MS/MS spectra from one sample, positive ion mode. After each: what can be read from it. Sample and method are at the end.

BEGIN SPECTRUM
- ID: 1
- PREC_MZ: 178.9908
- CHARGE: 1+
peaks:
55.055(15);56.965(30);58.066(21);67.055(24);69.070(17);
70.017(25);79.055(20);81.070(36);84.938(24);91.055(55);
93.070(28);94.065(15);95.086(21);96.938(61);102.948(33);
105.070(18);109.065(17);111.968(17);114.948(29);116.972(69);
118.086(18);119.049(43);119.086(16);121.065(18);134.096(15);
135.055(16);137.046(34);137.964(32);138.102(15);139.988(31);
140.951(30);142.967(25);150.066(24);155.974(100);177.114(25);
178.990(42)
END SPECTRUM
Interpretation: Likely inorganic or metal-containing ion. RT = 5.7 min

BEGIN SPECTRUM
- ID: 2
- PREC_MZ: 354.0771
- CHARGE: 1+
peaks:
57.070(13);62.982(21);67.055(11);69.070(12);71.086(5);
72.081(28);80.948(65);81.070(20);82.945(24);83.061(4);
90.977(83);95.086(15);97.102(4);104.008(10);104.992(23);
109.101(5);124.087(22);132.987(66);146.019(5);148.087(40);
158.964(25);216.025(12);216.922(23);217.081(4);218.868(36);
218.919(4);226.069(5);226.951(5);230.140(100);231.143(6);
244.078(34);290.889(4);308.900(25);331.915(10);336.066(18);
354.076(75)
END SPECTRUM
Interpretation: Mass differences fit H2O to 336.066. By mass alone: 148.087 C8H10N3+, 124.087 C6H10N3+, 95.086 C7H11+, 81.070 C6H9+, 72.081 C4H10N+. No formula scored well. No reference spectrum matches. RT = 5.7 min

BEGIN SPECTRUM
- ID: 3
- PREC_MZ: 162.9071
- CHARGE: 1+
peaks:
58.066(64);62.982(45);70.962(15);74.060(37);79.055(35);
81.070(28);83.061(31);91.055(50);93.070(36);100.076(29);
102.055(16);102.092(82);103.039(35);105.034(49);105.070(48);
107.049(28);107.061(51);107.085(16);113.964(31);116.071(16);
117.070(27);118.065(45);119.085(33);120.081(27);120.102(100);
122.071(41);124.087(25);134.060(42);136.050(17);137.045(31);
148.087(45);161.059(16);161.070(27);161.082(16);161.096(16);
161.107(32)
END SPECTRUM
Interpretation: No formula scored well. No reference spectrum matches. RT = 5.7 min

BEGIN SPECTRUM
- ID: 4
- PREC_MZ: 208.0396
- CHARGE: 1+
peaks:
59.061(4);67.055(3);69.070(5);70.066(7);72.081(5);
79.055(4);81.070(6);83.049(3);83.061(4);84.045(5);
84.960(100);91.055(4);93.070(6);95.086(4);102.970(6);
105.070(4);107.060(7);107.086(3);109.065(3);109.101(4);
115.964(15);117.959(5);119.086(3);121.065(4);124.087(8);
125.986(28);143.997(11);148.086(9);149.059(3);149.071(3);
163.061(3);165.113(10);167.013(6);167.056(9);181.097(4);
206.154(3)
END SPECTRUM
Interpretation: By mass alone: 70.066 C4H8N+. No formula scored well. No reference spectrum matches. RT = 5.7 min

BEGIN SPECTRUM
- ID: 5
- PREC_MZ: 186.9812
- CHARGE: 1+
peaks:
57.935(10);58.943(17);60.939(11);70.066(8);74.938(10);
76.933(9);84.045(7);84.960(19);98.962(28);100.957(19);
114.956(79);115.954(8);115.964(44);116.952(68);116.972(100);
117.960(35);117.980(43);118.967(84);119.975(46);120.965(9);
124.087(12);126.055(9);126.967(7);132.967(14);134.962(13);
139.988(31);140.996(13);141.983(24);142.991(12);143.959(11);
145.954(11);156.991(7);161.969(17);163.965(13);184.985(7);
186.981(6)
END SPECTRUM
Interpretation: Likely inorganic or metal-containing ion. RT = 5.7 min

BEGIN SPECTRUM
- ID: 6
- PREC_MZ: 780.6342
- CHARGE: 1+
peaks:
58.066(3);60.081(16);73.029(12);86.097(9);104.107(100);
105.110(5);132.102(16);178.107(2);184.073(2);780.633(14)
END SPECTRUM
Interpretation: Ion C46H86NO8+, likely [M]+ of C46H86NO8; structure open. RT = 5.7 min

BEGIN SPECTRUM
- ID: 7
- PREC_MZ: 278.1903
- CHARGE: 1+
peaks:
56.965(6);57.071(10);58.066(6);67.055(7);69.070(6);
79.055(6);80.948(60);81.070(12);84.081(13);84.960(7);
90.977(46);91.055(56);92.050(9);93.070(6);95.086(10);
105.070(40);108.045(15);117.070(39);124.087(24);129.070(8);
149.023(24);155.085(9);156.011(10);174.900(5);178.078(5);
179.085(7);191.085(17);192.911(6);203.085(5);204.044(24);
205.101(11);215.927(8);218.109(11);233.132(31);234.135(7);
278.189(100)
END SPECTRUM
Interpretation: Mass differences fit C2H7N to 233.132. The ion is C20H24N+. RT = 5.7 min

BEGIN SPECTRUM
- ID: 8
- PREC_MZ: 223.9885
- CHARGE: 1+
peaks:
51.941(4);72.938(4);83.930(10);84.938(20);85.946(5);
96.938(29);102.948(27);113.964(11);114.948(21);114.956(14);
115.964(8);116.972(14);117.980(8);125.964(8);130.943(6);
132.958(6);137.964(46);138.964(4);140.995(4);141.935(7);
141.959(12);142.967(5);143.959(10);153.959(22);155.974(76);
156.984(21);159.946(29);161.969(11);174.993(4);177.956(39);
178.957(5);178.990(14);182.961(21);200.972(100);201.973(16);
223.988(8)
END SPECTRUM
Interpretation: Likely inorganic or metal-containing ion. RT = 5.7 min

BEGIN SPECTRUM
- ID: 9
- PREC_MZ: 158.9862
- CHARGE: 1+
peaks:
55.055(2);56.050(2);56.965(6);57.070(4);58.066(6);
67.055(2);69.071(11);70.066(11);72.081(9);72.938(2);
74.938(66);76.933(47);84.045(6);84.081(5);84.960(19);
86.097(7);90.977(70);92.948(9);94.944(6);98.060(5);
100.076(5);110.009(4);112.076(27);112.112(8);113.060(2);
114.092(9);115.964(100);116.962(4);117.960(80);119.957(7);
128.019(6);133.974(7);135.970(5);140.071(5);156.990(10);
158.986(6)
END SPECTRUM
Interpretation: Likely inorganic or metal-containing ion. RT = 5.7 min

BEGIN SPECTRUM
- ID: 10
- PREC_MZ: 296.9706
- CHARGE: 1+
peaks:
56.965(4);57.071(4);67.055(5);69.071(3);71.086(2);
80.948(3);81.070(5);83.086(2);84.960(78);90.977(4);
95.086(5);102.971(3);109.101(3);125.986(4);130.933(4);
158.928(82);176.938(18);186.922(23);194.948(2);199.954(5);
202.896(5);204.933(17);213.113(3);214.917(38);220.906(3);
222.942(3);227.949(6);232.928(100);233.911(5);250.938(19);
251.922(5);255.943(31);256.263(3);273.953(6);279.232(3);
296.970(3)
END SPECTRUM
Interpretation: Likely inorganic or metal-containing ion. RT = 5.7 min

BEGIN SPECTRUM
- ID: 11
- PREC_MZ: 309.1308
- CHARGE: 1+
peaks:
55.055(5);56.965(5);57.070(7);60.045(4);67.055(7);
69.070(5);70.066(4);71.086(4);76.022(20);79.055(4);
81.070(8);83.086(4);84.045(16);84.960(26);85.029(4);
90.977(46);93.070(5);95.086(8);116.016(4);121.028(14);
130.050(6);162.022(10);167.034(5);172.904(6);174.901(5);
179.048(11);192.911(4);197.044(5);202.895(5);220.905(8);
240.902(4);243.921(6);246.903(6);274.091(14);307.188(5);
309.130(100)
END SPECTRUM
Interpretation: By mass alone: 95.086 C7H11+, 84.045 C4H6NO+, 81.070 C6H9+, 67.055 C5H7+, 57.070 C4H9+. Often a marker: 84.045 (glutamate or glutamine fragment); isomers are possible. No formula scored well. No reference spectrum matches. RT = 5.7 min

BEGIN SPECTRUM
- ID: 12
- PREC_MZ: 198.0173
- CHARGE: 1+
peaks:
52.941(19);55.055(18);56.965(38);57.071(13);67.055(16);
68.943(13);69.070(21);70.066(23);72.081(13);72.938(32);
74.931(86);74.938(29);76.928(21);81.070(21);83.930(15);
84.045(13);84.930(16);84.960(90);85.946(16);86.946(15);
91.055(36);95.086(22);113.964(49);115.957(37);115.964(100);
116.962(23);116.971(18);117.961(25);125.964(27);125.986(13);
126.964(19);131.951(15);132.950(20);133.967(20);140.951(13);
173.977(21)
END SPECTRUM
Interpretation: Likely inorganic or metal-containing ion. RT = 5.7 min

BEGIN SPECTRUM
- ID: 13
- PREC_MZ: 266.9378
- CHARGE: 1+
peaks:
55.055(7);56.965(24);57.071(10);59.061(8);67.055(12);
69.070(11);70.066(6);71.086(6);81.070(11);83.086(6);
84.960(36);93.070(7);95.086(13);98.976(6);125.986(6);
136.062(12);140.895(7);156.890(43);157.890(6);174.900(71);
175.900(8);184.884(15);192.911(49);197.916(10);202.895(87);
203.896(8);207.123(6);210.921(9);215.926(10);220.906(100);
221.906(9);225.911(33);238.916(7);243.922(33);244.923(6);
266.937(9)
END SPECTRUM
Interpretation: Likely inorganic or metal-containing ion. RT = 5.7 min

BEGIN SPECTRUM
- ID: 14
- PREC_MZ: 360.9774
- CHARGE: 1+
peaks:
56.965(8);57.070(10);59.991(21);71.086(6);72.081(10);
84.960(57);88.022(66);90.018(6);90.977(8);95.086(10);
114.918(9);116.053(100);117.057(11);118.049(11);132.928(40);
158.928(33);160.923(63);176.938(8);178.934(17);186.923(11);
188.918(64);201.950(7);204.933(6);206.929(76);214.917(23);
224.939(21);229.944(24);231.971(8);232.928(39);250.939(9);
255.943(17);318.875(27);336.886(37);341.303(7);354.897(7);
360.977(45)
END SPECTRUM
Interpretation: Likely inorganic or metal-containing ion. RT = 5.8 min

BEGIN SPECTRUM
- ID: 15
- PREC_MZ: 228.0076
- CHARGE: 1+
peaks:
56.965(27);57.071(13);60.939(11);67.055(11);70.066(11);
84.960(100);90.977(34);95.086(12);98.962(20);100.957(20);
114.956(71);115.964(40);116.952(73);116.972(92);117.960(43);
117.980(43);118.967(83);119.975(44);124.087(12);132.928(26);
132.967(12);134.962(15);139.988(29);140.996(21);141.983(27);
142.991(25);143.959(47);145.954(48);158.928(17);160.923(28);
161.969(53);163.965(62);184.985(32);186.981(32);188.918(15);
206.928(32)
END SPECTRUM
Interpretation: Likely inorganic or metal-containing ion. RT = 5.8 min

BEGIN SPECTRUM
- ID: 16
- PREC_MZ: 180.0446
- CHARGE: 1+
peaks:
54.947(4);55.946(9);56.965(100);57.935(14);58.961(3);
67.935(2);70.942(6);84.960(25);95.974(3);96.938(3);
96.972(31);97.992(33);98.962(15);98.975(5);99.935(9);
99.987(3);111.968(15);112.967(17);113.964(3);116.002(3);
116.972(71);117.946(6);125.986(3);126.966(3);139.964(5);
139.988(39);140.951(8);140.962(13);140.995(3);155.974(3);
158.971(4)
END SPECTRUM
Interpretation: Likely inorganic or metal-containing ion. A better scan would help confirm this. RT = 5.8 min

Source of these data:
MS platform: Q Exactive Plus
Method: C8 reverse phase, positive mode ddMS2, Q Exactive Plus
Run type: standard
Title: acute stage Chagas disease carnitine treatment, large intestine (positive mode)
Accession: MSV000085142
